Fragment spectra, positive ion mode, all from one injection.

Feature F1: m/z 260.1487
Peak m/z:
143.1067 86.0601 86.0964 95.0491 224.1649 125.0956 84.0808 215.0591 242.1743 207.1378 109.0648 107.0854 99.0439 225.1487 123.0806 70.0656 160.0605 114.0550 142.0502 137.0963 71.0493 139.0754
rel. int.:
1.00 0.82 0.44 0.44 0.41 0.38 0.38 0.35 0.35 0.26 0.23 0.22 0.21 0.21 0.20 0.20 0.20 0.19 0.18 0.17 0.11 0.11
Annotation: Ion formula probably C12H22NO5+. Estimated probability 0.86. Eluted at 68 s.
Fragment ions: m/z 71.0493 C4H7O+; m/z 95.0491 C6H7O+; m/z 99.0439 C5H7O2+; m/z 107.0854 C8H11+; m/z 109.0648 C7H9O+; m/z 123.0806 C8H11O+; m/z 125.0956 C8H13O+; m/z 137.0963 C9H13O+; m/z 139.0754 C8H11O2+; m/z 143.1067 C8H15O2+; m/z 160.0605 C6H10NO4+

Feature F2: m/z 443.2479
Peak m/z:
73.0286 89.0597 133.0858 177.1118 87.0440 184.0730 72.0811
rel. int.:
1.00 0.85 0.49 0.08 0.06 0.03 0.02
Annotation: Likely formula C19H38O11 ([M+H]+, ion C19H39O11+). Estimated probability 0.76. Eluted at 70 s.
Fragment ions: m/z 73.0286 C3H5O2+; m/z 87.0440 C4H7O2+; m/z 89.0597 C4H9O2+; m/z 133.0858 C6H13O3+; m/z 177.1118 C8H17O4+
Candidates for C19H38O11 [M+H]+, with the chance of each: O=COCCOCCOCCOCCOCCOCCOCCOCCOCCO (in silico), p=0.17; O=C(O)CCOCCOCCOCCOCCOCCOCCOCCOCCO, p=0.05; not listed, p=0.78

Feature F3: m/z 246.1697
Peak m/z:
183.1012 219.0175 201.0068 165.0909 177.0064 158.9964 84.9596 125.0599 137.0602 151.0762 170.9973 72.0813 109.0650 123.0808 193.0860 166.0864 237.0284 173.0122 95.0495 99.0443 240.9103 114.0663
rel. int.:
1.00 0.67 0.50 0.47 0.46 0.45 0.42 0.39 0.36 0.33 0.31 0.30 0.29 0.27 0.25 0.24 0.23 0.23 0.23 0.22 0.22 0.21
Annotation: Ion formula C12H24NO4+; adduct and structure open. Eluted at 70 s.

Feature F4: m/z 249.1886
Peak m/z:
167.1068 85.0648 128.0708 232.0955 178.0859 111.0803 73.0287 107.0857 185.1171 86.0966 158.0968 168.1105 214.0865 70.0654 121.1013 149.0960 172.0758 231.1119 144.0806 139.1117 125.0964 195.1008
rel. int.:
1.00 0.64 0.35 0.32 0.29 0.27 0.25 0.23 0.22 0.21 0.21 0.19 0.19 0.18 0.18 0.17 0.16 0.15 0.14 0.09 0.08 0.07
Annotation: Ion formula probably C12H26NO4+. What was isolated is the M+1 isotope of that ion. Estimated probability 0.65. Eluted at 71 s.

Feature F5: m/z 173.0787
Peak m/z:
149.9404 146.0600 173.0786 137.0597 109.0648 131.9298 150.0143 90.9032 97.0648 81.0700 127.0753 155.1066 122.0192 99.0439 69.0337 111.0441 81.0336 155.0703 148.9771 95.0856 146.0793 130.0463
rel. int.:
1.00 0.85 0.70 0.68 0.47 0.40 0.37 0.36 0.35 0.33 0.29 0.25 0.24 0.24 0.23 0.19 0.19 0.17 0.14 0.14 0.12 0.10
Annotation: Ion formula probably C6H14NaO4+. A better scan would help confirm this. Some main peaks are unassigned, so the spectrum may be mixed. Eluted at 72 s.

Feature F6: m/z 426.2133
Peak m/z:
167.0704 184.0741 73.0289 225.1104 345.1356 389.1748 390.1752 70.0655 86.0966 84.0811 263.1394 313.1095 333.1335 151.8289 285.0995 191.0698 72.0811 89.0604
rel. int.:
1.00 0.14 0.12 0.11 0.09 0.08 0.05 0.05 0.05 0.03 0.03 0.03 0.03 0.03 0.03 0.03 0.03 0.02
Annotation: Likely formula C21H28O8 ([M+NH4]+, ion C21H32NO8+). Estimated probability 0.89. Eluted at 73 s.
Fragment ions: m/z 73.0289 C3H5O2+; m/z 167.0704 C9H11O3+; m/z 184.0741 C9H12O4+•

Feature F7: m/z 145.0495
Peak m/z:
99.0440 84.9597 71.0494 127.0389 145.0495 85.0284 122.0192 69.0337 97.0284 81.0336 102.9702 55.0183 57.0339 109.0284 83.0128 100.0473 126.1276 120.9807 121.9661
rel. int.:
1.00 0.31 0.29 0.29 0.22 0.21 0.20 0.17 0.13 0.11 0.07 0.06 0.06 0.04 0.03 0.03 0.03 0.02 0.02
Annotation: Ion formula probably C6H9O4+. Estimated probability 0.88. Eluted at 73 s.
Fragment ions: m/z 55.0183 C3H3O+; m/z 57.0339 C3H5O+; m/z 69.0337 C4H5O+; m/z 71.0494 C4H7O+; m/z 81.0336 C5H5O+; m/z 85.0284 C4H5O2+; m/z 97.0284 C5H5O2+; m/z 99.0440 C5H7O2+; m/z 127.0389 C6H7O3+; m/z 145.0495 C6H9O4+ precursor

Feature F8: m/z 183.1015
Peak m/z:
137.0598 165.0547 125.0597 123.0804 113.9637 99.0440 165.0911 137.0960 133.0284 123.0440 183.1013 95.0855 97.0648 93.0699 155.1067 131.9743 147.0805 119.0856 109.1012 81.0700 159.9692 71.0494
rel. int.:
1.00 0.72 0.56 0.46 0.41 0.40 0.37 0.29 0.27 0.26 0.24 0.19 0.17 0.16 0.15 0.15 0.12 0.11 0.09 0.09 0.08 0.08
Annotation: Likely formula C10H14O3 ([M+H]+, ion C10H15O3+). Estimated probability 0.75. Eluted at 74 s.
Fragment ions: m/z 71.0494 C4H7O+; m/z 81.0700 C6H9+; m/z 93.0699 C7H9+; m/z 95.0855 C7H11+; m/z 97.0648 C6H9O+; m/z 99.0440 C5H7O2+; m/z 109.1012 C8H13+; m/z 119.0856 C9H11+; m/z 123.0440 C7H7O2+; m/z 123.0804 C8H11O+; m/z 125.0597 C7H9O2+; m/z 137.0598 C8H9O2+; m/z 137.0960 C9H13O+; m/z 147.0805 C10H11O+; m/z 155.1067 C9H15O2+; m/z 165.0911 C10H13O2+; m/z 183.1013 C10H15O3+ precursor

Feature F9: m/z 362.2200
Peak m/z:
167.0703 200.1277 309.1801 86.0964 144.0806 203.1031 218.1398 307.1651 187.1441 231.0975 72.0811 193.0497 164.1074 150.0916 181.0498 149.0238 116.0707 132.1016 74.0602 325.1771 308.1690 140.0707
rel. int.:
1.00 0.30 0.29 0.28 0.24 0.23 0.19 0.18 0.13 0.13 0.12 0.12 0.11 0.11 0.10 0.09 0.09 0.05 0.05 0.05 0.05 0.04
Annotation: Fragments with one fitting formula: 164.1074 C10H14NO+, 150.0916 C9H12NO+, 144.0806 C10H10N+, 116.0707 C5H10NO2+, 86.0964 C5H12N+, 74.0602 C3H8NO+, 72.0811 C4H10N+. Often a marker: 86.0964 (leucine or isoleucine immonium); isomers are possible. Eluted at 74 s.

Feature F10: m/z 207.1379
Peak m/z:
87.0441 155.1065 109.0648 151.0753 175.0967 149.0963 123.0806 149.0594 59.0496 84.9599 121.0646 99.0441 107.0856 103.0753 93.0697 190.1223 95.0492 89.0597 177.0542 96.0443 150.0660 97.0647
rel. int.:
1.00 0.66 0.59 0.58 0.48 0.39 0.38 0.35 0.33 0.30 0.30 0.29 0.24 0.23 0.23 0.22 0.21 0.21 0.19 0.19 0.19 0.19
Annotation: Likely formula C13H18O2 ([M+H]+, ion C13H19O2+). Estimated probability 0.76. Eluted at 74 s.
Fragment ions: m/z 59.0496 C3H7O+; m/z 87.0441 C4H7O2+; m/z 93.0697 C7H9+; m/z 95.0492 C6H7O+; m/z 97.0647 C6H9O+; m/z 99.0441 C5H7O2+; m/z 103.0753 C5H11O2+; m/z 107.0856 C8H11+; m/z 109.0648 C7H9O+; m/z 121.0646 C8H9O+; m/z 123.0806 C8H11O+; m/z 149.0594 C9H9O2+; m/z 149.0963 C10H13O+; m/z 151.0753 C9H11O2+; m/z 155.1065 C9H15O2+

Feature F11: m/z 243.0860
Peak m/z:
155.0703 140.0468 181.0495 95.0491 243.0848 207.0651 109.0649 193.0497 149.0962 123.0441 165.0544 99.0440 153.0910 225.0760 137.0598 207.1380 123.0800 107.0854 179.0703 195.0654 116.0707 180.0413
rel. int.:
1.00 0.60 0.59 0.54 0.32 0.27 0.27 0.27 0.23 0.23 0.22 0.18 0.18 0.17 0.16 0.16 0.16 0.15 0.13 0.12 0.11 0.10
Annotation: [M+H]+ of C11H14O6; best candidate, uncertain: 2,3-dihydroxy-1-(4-hydroxy-3,5-dimethoxyphenyl)propan-1-one, COc1cc(C(=O)C(O)CO)cc(OC)c1O. Estimated probability 0.59. Eluted at 76 s.
Fragment ions: m/z 95.0491 C6H7O+; m/z 99.0440 C5H7O2+; m/z 107.0854 C8H11+; m/z 109.0649 C7H9O+; m/z 123.0441 C7H7O2+; m/z 123.0800 C8H11O+; m/z 137.0598 C8H9O2+; m/z 140.0468 C7H8O3+•; m/z 153.0910 C9H13O2+; m/z 155.0703 C8H11O3+; m/z 165.0544 C9H9O3+; m/z 179.0703 C10H11O3+; m/z 180.0413 C9H8O4+•; m/z 181.0495 C9H9O4+; m/z 193.0497 C10H9O4+; m/z 195.0654 C10H11O4+; m/z 207.0651 C11H11O4+; m/z 225.0760 C11H13O5+; m/z 243.0848 C11H15O6+ precursor
Candidates for C11H14O6 [M+H]+, with the chance of each: 2,3-dihydroxy-1-(4-hydroxy-3,5-dimethoxyphenyl)propan-1-one, COc1cc(C(=O)C(O)CO)cc(OC)c1O, p=0.59; methyl 2-hydroxy-2-(4-hydroxy-3,5-dimethoxyphenyl)acetate, COC(=O)C(O)c1cc(OC)c(O)c(OC)c1, p=0.03; not listed, p=0.38

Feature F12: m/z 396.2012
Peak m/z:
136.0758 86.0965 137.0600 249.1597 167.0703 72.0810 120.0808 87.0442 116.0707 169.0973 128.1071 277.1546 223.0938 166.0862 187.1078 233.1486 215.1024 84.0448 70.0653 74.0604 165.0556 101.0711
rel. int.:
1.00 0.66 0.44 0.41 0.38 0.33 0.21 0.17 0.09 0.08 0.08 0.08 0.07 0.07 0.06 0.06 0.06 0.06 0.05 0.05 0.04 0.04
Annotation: Ion formula probably C20H30NO7+. Estimated probability 0.61. Eluted at 76 s.
Fragment ions: m/z 70.0653 C4H8N+; m/z 72.0810 C4H10N+; m/z 74.0604 C3H8NO+; m/z 84.0448 C4H6NO+; m/z 86.0965 C5H12N+; m/z 87.0442 C4H7O2+; m/z 116.0707 C5H10NO2+; m/z 120.0808 C8H10N+; m/z 128.1071 C7H14NO+; m/z 136.0758 C8H10NO+; m/z 137.0600 C8H9O2+; m/z 165.0556 C9H9O3+; m/z 166.0862 C9H12NO2+; m/z 167.0703 C9H11O3+

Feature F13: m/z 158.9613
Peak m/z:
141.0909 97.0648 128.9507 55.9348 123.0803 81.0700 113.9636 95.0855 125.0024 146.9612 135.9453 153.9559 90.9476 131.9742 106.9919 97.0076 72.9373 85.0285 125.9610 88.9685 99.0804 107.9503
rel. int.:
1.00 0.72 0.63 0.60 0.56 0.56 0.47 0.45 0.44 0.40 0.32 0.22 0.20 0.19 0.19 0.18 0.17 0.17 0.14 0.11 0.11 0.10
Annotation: Reads as inorganic or metal-containing ion. Estimated probability 0.80. Eluted at 77 s.

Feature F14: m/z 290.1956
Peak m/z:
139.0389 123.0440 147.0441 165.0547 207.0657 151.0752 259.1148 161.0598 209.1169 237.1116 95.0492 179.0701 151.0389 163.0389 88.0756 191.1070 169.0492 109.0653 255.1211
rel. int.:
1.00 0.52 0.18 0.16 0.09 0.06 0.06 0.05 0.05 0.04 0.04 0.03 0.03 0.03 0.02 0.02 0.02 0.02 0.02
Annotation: Ion formula probably C14H28NO5+. A better scan would help confirm this. Estimated probability 0.68. Eluted at 78 s.
Fragment ions: m/z 123.0440 C7H7O2+; m/z 139.0389 C7H7O3+; m/z 147.0441 C9H7O2+; m/z 151.0752 C9H11O2+; m/z 209.1169 C12H17O3+

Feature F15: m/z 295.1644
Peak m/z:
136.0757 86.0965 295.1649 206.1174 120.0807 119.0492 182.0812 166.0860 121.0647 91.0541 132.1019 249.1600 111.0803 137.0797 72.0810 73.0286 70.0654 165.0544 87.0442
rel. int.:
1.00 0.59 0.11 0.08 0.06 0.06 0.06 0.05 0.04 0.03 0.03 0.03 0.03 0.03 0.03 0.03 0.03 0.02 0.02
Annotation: Likely Ile-Tyr, CCC(C)C(N)C(=O)NC(Cc1ccc(O)cc1)C(=O)O or a close isomer (C15H22N2O4, [M+H]+). Estimated probability 0.75. Eluted at 78 s.
Fragment ions: m/z 86.0965 C5H12N+; m/z 119.0492 C8H7O+; m/z 120.0807 C8H10N+; m/z 136.0757 C8H10NO+; m/z 166.0860 C9H12NO2+; m/z 182.0812 C9H12NO3+; m/z 206.1174 C12H16NO2+; m/z 295.1649 C15H23N2O4+ precursor
Candidates for C15H22N2O4 [M+H]+, with the chance of each: H-Leu-Tyr-OH, CC(C)CC(N)C(=O)NC(Cc1ccc(O)cc1)C(=O)O, p=0.30; Ile-Tyr, CCC(C)C(N)C(=O)NC(Cc1ccc(O)cc1)C(=O)O, p=0.06; H-Tyr-Leu-OH, CC(C)CC(NC(=O)C(N)Cc1ccc(O)cc1)C(=O)O, p=0.06; not listed, p=0.58

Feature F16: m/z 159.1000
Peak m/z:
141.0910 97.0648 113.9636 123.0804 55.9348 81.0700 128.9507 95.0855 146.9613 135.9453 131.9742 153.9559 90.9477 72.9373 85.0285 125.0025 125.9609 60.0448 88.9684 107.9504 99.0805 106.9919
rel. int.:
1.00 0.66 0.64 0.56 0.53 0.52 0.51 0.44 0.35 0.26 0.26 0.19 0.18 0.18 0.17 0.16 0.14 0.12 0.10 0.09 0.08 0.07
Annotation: Likely formula C8H14O3 ([M+H]+, ion C8H15O3+). Some main peaks are unassigned, so the spectrum may be mixed. Eluted at 79 s.

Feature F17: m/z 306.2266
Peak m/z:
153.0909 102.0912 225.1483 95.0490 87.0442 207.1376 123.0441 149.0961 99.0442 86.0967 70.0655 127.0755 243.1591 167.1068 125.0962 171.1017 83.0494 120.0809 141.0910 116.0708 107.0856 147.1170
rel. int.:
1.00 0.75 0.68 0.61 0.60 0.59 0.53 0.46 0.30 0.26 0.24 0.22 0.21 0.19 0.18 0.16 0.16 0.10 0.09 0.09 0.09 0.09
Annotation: Ion formula probably C15H32NO5+. A better scan would help confirm this. Estimated probability 0.70. Eluted at 79 s.
Fragment ions: m/z 83.0494 C5H7O+; m/z 87.0442 C4H7O2+; m/z 95.0490 C6H7O+; m/z 99.0442 C5H7O2+; m/z 107.0856 C8H11+; m/z 123.0441 C7H7O2+; m/z 125.0962 C8H13O+; m/z 127.0755 C7H11O2+; m/z 141.0910 C8H13O2+; m/z 147.1170 C11H15+; m/z 149.0961 C10H13O+; m/z 153.0909 C9H13O2+; m/z 167.1068 C10H15O2+; m/z 207.1376 C13H19O2+; m/z 225.1483 C13H21O3+; m/z 243.1591 C13H23O4+

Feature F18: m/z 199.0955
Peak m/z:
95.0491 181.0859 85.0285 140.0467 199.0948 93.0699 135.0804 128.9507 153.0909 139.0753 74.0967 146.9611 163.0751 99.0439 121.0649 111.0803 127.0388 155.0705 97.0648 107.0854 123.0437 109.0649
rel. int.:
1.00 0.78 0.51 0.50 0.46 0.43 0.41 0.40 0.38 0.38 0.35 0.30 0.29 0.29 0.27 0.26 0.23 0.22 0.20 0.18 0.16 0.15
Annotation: Losses from the precursor: H2O to 181.0859, CH2O2 to 153.0909, C2H4O2 to 139.0753, CH2O2 + H2O to 135.0804. Fragments with one fitting formula: 155.0705 C8H11O3+, 107.0854 C8H11+, 93.0699 C7H9+, 85.0285 C4H5O2+. Eluted at 79 s.

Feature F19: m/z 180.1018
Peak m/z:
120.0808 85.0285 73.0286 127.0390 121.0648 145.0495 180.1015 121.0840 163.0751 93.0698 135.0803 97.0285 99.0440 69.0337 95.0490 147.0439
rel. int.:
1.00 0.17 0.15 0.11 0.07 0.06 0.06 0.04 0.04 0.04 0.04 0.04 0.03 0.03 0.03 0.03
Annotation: Likely formula C10H13NO2 ([M+H]+, ion C10H14NO2+). Estimated probability 0.84. Eluted at 80 s.
Fragment ions: m/z 73.0286 C3H5O2+; m/z 85.0285 C4H5O2+; m/z 120.0808 C8H10N+; m/z 121.0648 C8H9O+; m/z 163.0751 C10H11O2+; m/z 180.1015 C10H14NO2+ precursor
Candidates for C10H13NO2 [M+H]+, with the chance of each: Methyl l-phenylalaninate, COC(=O)C(N)Cc1ccccc1, p=0.37; not listed, p=0.63

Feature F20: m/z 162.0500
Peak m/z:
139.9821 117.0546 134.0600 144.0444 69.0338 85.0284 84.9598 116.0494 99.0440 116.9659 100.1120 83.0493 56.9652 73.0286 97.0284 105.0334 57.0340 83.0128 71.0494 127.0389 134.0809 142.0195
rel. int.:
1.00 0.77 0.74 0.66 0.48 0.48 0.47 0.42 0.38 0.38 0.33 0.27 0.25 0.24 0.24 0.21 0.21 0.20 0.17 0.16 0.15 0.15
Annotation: Unassigned. Eluted at 81 s.

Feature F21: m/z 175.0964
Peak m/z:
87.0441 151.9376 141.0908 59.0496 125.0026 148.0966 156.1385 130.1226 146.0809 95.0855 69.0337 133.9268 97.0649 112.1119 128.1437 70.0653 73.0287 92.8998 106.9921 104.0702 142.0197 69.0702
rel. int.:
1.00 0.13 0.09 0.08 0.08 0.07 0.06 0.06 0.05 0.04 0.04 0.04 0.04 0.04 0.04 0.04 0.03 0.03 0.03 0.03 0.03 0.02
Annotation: Likely formula C8H14O4 ([M+H]+, ion C8H15O4+). Estimated probability 0.79. Eluted at 83 s.
Fragment ions: m/z 59.0496 C3H7O+; m/z 69.0337 C4H5O+; m/z 87.0441 C4H7O2+; m/z 95.0855 C7H11+

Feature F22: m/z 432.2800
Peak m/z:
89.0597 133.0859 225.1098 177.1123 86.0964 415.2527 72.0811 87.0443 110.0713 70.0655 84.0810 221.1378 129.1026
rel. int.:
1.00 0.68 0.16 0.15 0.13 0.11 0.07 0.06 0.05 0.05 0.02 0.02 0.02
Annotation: Likely Nonaethylene glycol, OCCOCCOCCOCCOCCOCCOCCOCCOCCO (C18H38O10, [M+NH4]+). Estimated probability 0.85. Eluted at 83 s.
Fragment ions: m/z 87.0443 C4H7O2+; m/z 89.0597 C4H9O2+; m/z 133.0859 C6H13O3+; m/z 177.1123 C8H17O4+; m/z 415.2527 C18H39O10+
Candidates for C18H38O10 [M+NH4]+, with the chance of each: Nonaethylene glycol, OCCOCCOCCOCCOCCOCCOCCOCCOCCO, p=0.85; not listed, p=0.15

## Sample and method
Source given for the study: environmental samples
MS platform: Q Exactive
Preparation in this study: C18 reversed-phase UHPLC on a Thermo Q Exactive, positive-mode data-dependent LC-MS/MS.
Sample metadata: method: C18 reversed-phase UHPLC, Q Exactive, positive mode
Project: EMP 500 Metabolomics
Keywords: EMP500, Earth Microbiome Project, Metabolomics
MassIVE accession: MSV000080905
